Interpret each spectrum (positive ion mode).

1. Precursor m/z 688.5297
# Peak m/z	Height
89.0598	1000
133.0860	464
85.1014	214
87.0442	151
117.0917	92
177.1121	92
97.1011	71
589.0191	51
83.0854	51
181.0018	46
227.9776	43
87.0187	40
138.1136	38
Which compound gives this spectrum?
By mass alone: 133.0860 C6H13O3+, 97.1011 C7H13+, 89.0598 C4H9O2+, 87.0442 C4H7O2+, 85.1014 C6H13+, 83.0854 C6H11+. tR 372 s.

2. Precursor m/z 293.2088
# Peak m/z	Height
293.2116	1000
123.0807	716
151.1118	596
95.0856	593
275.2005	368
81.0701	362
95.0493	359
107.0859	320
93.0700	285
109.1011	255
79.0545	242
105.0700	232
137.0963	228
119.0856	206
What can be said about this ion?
Tentative composition C18H29O3+. Confidence 0.80. tR 361 s.
Peak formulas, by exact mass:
- 79.0545 = C6H7+
- 81.0701 = C6H9+
- 93.0700 = C7H9+
- 95.0493 = C6H7O+ (C12H22O2 lost)
- 95.0856 = C7H11+ (C11H18O3 lost)
- 105.0700 = C8H9+ (C10H20O3 lost)
- 107.0859 = C8H11+ (C10H18O3 lost)
- 109.1011 = C8H13+ (C10H16O3 lost)
- 119.0856 = C9H11+ (C9H18O3 lost)
- 123.0807 = C8H11O+ (C10H18O2 lost)
- 137.0963 = C9H13O+ (C9H16O2 lost)
- 151.1118 = C10H15O+ (C8H14O2 lost)
- 275.2005 = C18H27O2+ (H2O lost)
- 293.2116 = C18H29O3+ precursor

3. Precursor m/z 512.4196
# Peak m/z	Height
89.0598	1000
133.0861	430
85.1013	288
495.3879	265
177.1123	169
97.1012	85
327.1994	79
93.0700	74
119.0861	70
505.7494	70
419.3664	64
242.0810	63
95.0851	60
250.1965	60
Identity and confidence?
By mass alone: 133.0861 C6H13O3+, 119.0861 C9H11+, 97.1012 C7H13+, 95.0851 C7H11+, 93.0700 C7H9+, 89.0598 C4H9O2+, 85.1013 C6H13+. tR 371 s.

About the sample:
Source given for the study: Homo sapiens
Acquired on: Q Exactive
Preparation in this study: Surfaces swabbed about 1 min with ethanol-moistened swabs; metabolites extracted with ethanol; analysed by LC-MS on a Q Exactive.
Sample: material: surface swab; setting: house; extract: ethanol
Data set: Homechem LCMS data
MassIVE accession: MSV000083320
